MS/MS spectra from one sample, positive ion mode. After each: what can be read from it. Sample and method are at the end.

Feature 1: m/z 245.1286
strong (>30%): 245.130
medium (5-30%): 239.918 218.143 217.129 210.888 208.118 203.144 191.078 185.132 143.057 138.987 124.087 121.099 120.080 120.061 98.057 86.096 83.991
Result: Low-mass fragments fit 120.080 C8H10N+, 86.096 C5H12N+. Often a marker: 120.080 (phenylalanine immonium), 86.096 (leucine or isoleucine immonium); isomers are possible. Eluted at 6.9 min.

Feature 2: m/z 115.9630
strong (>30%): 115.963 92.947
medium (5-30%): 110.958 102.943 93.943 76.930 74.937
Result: Likely inorganic or metal-containing ion. A better scan would help confirm this. (p = 0.69). Eluted at 7.1 min.

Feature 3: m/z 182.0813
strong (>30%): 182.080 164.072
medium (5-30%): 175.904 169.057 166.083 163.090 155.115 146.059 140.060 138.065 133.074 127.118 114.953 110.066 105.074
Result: The ion is C9H12NO3+. A better scan would help confirm this. Eluted at 7.1 min.

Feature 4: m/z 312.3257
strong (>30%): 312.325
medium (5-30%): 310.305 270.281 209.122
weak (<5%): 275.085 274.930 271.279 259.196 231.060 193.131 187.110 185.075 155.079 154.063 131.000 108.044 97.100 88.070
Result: The ion is C20H42NO+. A better scan would help confirm this. Eluted at 7.3 min.

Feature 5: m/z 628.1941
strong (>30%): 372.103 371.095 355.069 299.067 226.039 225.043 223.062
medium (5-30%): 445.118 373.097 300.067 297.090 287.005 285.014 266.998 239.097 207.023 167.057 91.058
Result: Likely siloxane background ion. A better scan would help confirm this. (p = 0.93). Eluted at 7.4 min.

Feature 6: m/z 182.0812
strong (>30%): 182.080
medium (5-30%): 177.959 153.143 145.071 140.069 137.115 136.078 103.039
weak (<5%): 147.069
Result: Ion C9H12NO3+, likely [M+H]+ of C9H11NO3; structure open. Eluted at 7.7 min.

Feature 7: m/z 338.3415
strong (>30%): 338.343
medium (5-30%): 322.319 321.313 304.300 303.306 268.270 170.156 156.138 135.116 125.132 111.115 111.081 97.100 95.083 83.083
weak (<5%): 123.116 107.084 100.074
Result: Precursor loses NH3 to 321.313. Low-mass fragments fit 156.138 C9H18NO+, 135.116 C10H15+, 125.132 C9H17+, 123.116 C9H15+, 107.084 C8H11+. Eluted at 7.8 min.

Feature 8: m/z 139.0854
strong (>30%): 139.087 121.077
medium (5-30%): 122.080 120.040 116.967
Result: The ion is C7H11N2O+. A better scan would help confirm this. Eluted at 8.1 min.

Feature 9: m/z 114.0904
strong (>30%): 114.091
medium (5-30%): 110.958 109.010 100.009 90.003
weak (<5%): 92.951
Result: Tentative composition C6H12NO+. A better scan would help confirm this. Eluted at 8.1 min.

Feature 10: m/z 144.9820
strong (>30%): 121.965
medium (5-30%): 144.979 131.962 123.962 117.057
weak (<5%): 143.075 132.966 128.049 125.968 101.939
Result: Likely inorganic or metal-containing ion. (p = 0.80). Eluted at 8.2 min.

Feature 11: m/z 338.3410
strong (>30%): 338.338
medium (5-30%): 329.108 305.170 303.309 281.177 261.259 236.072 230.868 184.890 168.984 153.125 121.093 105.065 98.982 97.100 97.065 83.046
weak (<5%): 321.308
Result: Tentative composition C22H44NO+. A better scan would help confirm this. Eluted at 8.3 min.

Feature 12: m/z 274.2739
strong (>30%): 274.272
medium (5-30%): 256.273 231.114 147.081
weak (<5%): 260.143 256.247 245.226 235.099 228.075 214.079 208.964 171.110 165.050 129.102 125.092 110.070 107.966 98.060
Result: Tentative composition C16H36NO2+. A better scan would help confirm this. Eluted at 8.4 min.

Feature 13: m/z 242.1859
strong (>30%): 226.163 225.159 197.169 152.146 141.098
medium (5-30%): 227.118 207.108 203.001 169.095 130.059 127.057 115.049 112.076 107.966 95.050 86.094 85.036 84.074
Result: Precursor loses NH3 to 225.159. Low-mass fragments fit 115.049 C4H7N2O2+. Eluted at 8.6 min.

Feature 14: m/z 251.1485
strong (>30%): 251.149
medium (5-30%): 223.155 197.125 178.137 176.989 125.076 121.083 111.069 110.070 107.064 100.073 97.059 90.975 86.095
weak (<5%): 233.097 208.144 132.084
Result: Tentative composition C12H19N4O2+. A better scan would help confirm this. Eluted at 8.6 min.

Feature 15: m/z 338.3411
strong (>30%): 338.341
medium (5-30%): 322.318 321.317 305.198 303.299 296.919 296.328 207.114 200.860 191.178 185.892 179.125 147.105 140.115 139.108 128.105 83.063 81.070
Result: The ion is C22H44NO+. A better scan would help confirm this. Eluted at 8.7 min.

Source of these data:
Organism or sample type: Escherichia coli
Mass spectrometer: maXis 4G
Study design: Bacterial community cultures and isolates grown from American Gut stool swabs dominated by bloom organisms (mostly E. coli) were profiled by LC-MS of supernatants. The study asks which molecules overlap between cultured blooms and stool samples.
Run details: extract: solid-phase extraction, methanol eluate; medium: tryptic soy broth; material: culture supernatant
Title: AMG Bloom Attack
MassIVE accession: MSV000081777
